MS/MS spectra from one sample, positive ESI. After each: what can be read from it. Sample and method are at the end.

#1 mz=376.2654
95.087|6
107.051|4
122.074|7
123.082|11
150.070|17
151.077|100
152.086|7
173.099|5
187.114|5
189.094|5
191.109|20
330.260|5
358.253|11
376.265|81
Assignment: Neutral losses: H2O to 358.253. Low-mass fragments fit 95.087 C7H11+. Elutes at 464 s.

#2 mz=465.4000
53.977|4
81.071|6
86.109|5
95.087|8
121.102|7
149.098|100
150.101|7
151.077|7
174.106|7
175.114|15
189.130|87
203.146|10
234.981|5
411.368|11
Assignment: Neutral losses: 3 H2O to 411.368. Low-mass fragments fit 121.102 C9H13+, 95.087 C7H11+. Elutes at 442 s.

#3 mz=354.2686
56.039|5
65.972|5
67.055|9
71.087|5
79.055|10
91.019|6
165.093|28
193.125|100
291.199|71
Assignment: Low-mass fragments fit 79.055 C6H7+, 71.087 C5H11+, 67.055 C5H7+. Elutes at 438 s.

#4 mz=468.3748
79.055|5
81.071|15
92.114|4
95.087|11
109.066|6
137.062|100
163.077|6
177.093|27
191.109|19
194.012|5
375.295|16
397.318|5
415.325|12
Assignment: Low-mass fragments fit 95.087 C7H11+, 81.071 C6H9+, 79.055 C6H7+. Elutes at 459 s.

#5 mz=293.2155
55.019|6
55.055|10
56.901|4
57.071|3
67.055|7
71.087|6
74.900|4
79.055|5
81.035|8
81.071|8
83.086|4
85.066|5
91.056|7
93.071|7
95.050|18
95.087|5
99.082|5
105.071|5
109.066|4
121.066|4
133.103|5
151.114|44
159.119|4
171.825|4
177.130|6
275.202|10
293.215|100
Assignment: Low-mass fragments fit 83.086 C6H11+, 81.071 C6H9+, 81.035 C5H5O+, 79.055 C6H7+, 71.087 C5H11+, 67.055 C5H7+, 57.071 C4H9+, 55.055 C4H7+, 55.019 C3H3O+. Elutes at 432 s.

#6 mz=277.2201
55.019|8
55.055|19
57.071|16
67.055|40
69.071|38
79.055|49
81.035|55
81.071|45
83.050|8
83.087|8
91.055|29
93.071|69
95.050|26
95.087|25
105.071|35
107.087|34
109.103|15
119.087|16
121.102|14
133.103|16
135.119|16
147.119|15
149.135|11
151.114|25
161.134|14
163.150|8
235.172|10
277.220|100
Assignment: Neutral losses: C3H6 to 235.172. Low-mass fragments fit 69.071 C5H9+, 67.055 C5H7+, 57.071 C4H9+, 55.055 C4H7+, 55.019 C3H3O+. Elutes at 462 s.

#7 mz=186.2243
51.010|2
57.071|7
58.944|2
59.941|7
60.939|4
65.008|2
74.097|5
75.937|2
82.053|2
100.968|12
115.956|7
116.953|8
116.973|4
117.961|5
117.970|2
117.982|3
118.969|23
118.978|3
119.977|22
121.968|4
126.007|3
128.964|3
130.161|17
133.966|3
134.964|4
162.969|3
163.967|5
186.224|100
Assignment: Neutral losses: C4H8 to 130.161. Low-mass fragments fit 74.097 C4H12N+, 57.071 C4H9+. Elutes at 465 s.

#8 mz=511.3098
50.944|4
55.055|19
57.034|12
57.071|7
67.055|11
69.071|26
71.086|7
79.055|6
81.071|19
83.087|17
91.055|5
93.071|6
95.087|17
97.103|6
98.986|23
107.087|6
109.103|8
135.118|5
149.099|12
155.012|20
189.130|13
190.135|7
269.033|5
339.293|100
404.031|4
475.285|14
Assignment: Low-mass fragments fit 95.087 C7H11+, 83.087 C6H11+, 81.071 C6H9+, 79.055 C6H7+, 71.086 C5H11+, 69.071 C5H9+, 67.055 C5H7+, 57.071 C4H9+, 57.034 C3H5O+, 55.055 C4H7+. Elutes at 457 s.

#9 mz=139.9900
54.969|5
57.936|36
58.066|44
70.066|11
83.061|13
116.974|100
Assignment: Likely inorganic or metal-containing ion. A better scan would help confirm this. Elutes at 440 s.

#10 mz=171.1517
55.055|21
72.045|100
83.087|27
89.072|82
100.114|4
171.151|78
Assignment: Low-mass fragments fit 89.072 C3H9N2O+, 83.087 C6H11+, 72.045 C3H6NO+, 55.055 C4H7+. Elutes at 464 s.

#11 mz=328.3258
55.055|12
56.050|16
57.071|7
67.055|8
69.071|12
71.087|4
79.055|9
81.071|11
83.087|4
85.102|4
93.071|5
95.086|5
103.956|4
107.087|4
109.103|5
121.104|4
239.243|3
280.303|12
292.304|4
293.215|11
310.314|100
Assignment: Neutral losses: H2O to 310.314. Low-mass fragments fit 81.071 C6H9+, 79.055 C6H7+, 69.071 C5H9+, 67.055 C5H7+, 57.071 C4H9+, 56.050 C3H6N+, 55.055 C4H7+. Elutes at 430 s.

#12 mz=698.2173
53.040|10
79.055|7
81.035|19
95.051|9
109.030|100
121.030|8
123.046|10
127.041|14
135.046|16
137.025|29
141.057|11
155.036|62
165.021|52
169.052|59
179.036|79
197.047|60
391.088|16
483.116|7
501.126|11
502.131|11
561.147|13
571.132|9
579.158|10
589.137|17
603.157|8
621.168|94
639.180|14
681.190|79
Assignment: Neutral losses: NH3 to 681.190. Low-mass fragments fit 81.035 C5H5O+, 79.055 C6H7+, 53.040 C4H5+. Elutes at 447 s.

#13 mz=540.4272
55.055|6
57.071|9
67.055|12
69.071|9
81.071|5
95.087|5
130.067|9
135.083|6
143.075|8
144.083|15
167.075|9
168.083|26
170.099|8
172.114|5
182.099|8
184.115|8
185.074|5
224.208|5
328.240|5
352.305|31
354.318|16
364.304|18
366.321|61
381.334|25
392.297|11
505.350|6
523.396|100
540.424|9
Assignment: Tentative composition C31H58NO6+. A better scan would help confirm this. Elutes at 445 s.

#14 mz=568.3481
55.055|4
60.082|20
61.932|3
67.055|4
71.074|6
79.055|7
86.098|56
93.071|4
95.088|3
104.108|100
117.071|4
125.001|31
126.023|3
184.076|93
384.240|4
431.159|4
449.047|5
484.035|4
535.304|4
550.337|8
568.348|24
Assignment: Low-mass fragments fit 86.098 C5H12N+, 79.055 C6H7+, 60.082 C3H10N+. Elutes at 443 s.

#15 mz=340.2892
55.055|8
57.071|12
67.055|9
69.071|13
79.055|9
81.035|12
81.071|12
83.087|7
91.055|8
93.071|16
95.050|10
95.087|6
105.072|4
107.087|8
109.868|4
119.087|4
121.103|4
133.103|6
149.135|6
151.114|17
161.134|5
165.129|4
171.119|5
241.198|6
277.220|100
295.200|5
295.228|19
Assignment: Low-mass fragments fit 95.050 C6H7O+, 91.055 C7H7+, 83.087 C6H11+, 81.071 C6H9+, 81.035 C5H5O+, 79.055 C6H7+, 69.071 C5H9+, 67.055 C5H7+, 57.071 C4H9+, 55.055 C4H7+. Elutes at 462 s.

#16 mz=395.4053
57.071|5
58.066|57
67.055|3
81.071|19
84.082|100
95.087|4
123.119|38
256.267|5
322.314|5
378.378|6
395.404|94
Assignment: Low-mass fragments fit 84.082 C5H10N+, 81.071 C6H9+, 58.066 C3H8N+, 57.071 C4H9+. Often a marker: 84.082 (lysine or pipecolate immonium); isomers are possible. Elutes at 431 s.

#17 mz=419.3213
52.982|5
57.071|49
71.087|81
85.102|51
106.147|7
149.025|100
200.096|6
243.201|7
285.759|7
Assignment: Low-mass fragments fit 85.102 C6H13+, 71.087 C5H11+, 57.071 C4H9+. Elutes at 430 s.

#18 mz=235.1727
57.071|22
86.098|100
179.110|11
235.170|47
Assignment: Neutral losses: C4H8 to 179.110. Low-mass fragments fit 57.071 C4H9+. Elutes at 447 s.

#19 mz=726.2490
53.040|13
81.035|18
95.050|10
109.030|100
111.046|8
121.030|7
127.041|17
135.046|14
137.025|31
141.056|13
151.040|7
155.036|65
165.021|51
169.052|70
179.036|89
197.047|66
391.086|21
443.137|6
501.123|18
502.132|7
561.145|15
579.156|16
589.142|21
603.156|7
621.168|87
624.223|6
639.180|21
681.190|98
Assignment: Neutral losses: C2H7N to 681.190. Low-mass fragments fit 81.035 C5H5O+, 53.040 C4H5+. Elutes at 444 s.

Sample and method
Organism or sample type: Mus musculus
Mass spectrometer: Q Exactive
Project: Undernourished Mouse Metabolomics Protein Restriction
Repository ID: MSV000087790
